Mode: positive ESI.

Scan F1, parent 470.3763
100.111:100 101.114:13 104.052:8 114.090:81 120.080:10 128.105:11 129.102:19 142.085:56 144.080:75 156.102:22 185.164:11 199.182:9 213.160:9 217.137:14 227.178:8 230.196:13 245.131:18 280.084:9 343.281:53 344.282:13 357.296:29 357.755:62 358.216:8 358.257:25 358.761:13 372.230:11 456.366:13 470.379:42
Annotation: By mass alone: 100.111 C6H14N+. Observed at 5.2 min.

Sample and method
Organism or sample type: Photorhabdus or Xenorhabdus
Mass spectrometer: impact
Study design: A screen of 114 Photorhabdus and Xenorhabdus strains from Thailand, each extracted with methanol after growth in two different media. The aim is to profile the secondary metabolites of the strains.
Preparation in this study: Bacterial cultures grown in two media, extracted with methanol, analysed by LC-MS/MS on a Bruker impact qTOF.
Material: bacterial culture extract
Method: Bruker impact qTOF LC-MS/MS
Extract: methanol
Study: PhotoXeno Thai screen
MassIVE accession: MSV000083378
